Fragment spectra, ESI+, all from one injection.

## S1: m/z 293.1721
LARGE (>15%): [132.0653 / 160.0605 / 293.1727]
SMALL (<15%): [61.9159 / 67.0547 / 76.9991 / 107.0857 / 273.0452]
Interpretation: Small ions: 160.0605 C6H10NO4+, 132.0653 C5H10NO3+, 107.0857 C8H11+, 67.0547 C5H7+. No confident formula. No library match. RT = 5.3 min

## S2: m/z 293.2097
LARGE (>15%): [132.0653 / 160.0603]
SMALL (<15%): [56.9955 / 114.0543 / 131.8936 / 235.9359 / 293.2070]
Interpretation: No confident formula. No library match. RT = 5.3 min

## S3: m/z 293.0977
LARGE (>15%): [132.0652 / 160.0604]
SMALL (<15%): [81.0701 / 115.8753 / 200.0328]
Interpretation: Likely EDTA, O=C(O)CN(CCN(CC(=O)O)CC(=O)O)CC(=O)O (C10H16N2O8, [M+H]+). Likely class: Carboxylic acids and derivatives. Confidence 0.74. RT = 5.4 min.
Ranked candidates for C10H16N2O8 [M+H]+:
  EDTA, O=C(O)CN(CCN(CC(=O)O)CC(=O)O)CC(=O)O, p=74%
  other, p=26%
Annotated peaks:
  81.0701: C6H9+
  132.0652: C5H10NO3+
  160.0604: C6H10NO4+

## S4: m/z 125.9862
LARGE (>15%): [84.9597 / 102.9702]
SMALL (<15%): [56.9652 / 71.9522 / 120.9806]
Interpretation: Likely calcium adduct ion: CaC3H4NO2+. Confidence 0.65. RT = 5.4 min

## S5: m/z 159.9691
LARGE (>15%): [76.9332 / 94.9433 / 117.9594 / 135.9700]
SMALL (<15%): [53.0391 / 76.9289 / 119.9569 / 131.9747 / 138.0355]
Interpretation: Reads as inorganic or metal-containing ion. Confidence 0.80. RT = 5.4 min

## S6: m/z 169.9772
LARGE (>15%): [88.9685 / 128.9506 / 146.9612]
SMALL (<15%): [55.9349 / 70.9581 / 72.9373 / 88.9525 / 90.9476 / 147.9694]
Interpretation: Reads as inorganic or metal-containing ion. Confidence 0.80. RT = 5.4 min

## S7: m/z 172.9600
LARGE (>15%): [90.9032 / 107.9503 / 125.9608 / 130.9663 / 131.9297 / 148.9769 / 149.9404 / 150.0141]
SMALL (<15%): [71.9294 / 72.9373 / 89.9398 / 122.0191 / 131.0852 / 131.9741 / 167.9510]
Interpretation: Reads as inorganic or metal-containing ion. Confidence 0.80. RT = 5.4 min

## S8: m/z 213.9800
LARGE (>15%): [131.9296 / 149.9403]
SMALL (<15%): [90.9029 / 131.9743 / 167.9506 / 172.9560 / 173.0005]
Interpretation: Reads as inorganic or metal-containing ion. Confidence 0.80. RT = 5.5 min

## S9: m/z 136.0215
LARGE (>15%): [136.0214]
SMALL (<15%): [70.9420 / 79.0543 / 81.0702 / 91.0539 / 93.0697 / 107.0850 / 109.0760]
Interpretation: Ion formula probably C7H6NS+. RT = 5.5 min

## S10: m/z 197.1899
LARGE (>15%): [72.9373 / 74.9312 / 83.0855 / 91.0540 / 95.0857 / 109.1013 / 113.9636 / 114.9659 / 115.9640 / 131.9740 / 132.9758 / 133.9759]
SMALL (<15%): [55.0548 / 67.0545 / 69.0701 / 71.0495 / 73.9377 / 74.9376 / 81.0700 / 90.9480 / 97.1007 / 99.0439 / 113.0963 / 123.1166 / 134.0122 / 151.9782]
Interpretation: Ion formula C13H25O+; adduct and structure open. Another ion of the same compound would help confirm this. Much of the strong signal is not assigned to this ion. RT = 5.5 min

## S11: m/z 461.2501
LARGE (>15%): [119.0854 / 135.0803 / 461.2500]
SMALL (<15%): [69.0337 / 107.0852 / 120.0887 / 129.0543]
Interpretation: Ion formula probably C24H38NaO7+. This scan alone may not settle the call. Confidence 0.70. RT = 5.5 min.
Annotated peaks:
  69.0337: C4H5O+
  107.0852: C8H11+
  119.0854: C9H11+
  135.0803: C9H11O+
  461.2500: precursor

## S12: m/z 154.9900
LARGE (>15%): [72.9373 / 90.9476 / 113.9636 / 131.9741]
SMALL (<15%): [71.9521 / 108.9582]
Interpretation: Reads as inorganic or metal-containing ion. Confidence 0.80. RT = 5.5 min

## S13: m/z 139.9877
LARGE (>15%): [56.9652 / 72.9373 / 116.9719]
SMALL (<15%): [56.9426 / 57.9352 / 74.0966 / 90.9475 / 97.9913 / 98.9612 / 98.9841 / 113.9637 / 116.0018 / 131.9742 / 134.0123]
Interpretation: Reads as inorganic or metal-containing ion. Confidence 0.80. RT = 5.6 min

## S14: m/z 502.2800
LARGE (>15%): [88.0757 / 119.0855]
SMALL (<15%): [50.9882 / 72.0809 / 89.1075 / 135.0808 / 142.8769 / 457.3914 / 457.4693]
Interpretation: Small ions: 135.0808 C9H11O+, 119.0855 C9H11+, 89.1075 C4H13N2+, 88.0757 C4H10NO+, 72.0809 C4H10N+. No confident formula. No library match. RT = 5.6 min

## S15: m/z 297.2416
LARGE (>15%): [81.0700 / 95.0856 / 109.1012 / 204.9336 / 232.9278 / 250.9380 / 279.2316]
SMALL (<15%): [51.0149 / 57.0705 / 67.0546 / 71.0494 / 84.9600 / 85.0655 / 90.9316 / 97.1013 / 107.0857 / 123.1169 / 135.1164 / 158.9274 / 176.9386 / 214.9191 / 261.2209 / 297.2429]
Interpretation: Ion formula C18H33O3+; adduct and structure open. Confidence 0.97. RT = 5.6 min.
Annotated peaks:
  57.0705: C4H9+
  67.0546: C5H7+
  71.0494: C4H7O+
  81.0700: C6H9+
  85.0655: C5H9O+
  95.0856: C7H11+
  97.1013: C7H13+
  107.0857: C8H11+
  109.1012: C8H13+
  123.1169: C9H15+
  135.1164: C10H15+
  261.2209: C18H29O+
  279.2316: C18H31O2+
  297.2429: precursor

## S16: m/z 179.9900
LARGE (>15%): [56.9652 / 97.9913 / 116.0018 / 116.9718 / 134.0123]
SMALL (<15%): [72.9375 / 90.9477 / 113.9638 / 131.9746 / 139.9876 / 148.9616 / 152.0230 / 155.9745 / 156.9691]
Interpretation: Reads as inorganic or metal-containing ion. Confidence 0.80. RT = 5.6 min

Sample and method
Organism: Homo sapiens
MS platform: Q Exactive
Sample metadata: time: Visit1; sampling clock time: 5:20; method: C18 positive mode Q Exactive; clinical group: sleep deprivation; extract: methanol-water (4:1); material: blood plasma
Data set: ONR Primary - Human-Plasma
Keywords: GNPS, metabolomics, sleep, humans
Repository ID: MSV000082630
